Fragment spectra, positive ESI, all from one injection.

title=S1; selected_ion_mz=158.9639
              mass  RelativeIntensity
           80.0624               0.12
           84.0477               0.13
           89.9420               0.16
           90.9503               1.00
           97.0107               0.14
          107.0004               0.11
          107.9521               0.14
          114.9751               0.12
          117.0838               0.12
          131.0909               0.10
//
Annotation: Likely inorganic or metal-containing ion. A better scan would help confirm this. Estimated probability 0.78. Retention time: 10.3 min.

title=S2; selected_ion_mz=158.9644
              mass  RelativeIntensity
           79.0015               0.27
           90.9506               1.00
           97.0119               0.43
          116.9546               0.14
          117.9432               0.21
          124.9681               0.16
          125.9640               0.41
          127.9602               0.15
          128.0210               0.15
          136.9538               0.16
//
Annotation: Likely inorganic or metal-containing ion. A better scan would help confirm this. Estimated probability 0.78. Retention time: 9.9 min.

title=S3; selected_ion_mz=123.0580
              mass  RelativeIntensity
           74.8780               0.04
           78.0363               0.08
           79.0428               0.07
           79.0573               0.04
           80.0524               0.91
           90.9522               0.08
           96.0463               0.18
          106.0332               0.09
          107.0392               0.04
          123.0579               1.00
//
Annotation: Losses from the precursor: HCN to 96.0463, HNCO to 80.0524. Formula: undetermined. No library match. Retention time: 9.4 min.

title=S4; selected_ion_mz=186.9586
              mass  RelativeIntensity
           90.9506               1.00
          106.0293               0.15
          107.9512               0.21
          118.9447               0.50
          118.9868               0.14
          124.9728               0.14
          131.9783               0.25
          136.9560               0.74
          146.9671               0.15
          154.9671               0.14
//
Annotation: Likely inorganic or metal-containing ion. A better scan would help confirm this. Estimated probability 0.75. Retention time: 10.4 min.

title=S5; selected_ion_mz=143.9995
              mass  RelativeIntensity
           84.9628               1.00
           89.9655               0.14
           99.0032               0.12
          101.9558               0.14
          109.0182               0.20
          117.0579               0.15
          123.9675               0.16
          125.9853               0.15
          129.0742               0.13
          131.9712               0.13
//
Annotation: Likely inorganic or metal-containing ion. A better scan would help confirm this. Estimated probability 0.75. Retention time: 9.3 min.

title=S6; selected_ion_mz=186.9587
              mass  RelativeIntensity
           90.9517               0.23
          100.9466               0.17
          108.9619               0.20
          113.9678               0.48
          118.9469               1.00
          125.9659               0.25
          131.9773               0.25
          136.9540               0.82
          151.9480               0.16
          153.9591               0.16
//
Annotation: Likely inorganic or metal-containing ion. Estimated probability 0.80. Retention time: 9.8 min.

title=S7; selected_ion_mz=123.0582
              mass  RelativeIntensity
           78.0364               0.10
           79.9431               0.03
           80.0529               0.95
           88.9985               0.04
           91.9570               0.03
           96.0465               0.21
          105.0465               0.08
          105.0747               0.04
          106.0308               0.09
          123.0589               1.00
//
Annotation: Losses from the precursor: HCN to 96.0465, HNCO to 80.0529, CH3NO to 78.0364. Formula: undetermined. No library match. Retention time: 10.2 min.

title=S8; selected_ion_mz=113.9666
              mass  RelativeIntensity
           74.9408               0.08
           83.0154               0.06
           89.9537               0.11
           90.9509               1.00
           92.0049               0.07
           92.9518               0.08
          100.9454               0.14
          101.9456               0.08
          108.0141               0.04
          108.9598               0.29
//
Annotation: Likely iron adduct ion: FeC2H4NO+. Estimated probability 0.96. Retention time: 9.3 min.

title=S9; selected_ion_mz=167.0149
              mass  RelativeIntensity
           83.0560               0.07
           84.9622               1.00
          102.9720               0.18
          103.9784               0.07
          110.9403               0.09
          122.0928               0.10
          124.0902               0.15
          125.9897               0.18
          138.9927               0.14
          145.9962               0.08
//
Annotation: Likely inorganic or metal-containing ion. Estimated probability 0.80. Retention time: 9.8 min.

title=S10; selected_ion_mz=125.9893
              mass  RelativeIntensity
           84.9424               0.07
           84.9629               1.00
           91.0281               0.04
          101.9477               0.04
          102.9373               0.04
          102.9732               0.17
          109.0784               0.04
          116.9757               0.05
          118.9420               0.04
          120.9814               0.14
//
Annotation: Likely inorganic or metal-containing ion. Estimated probability 0.80. Retention time: 9.2 min.

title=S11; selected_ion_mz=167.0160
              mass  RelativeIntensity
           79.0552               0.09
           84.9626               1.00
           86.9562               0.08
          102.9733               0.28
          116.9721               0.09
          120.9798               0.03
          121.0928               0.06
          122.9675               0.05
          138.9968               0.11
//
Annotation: Likely inorganic or metal-containing ion. Estimated probability 0.80. Retention time: 10.5 min.

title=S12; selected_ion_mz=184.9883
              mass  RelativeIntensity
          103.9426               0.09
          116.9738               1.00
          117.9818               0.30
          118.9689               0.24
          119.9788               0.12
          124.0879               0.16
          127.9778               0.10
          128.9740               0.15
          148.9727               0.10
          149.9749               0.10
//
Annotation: Likely inorganic or metal-containing ion. A better scan would help confirm this. Estimated probability 0.78. Retention time: 8.9 min.

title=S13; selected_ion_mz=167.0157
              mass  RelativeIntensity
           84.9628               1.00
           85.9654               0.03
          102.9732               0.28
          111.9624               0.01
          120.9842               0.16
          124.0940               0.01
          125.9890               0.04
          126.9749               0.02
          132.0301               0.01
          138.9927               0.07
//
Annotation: Likely inorganic or metal-containing ion. Estimated probability 0.80. Retention time: 9.2 min.

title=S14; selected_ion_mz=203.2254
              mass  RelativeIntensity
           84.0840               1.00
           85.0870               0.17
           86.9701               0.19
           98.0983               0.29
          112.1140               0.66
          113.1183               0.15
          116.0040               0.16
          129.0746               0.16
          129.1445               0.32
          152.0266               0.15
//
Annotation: Ion formula probably C10H27N4+. A better scan would help confirm this. Much of the strong signal is not assigned to this ion. Retention time: 9.2 min.

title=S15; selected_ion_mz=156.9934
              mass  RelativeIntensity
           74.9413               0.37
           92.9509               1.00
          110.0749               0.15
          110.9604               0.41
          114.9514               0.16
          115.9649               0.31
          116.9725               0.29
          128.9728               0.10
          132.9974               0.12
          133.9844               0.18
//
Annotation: Likely inorganic or metal-containing ion. Estimated probability 0.80. Retention time: 8.9 min.

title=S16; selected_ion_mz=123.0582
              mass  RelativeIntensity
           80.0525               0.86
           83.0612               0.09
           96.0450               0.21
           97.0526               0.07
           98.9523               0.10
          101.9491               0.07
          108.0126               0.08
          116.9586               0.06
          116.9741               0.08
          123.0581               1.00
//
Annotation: Losses from the precursor: HNCO to 80.0525. Formula: undetermined. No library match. Retention time: 9.0 min.

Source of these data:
Source: Mus musculus
Instrument: maXis
Material: heart tissue
Health: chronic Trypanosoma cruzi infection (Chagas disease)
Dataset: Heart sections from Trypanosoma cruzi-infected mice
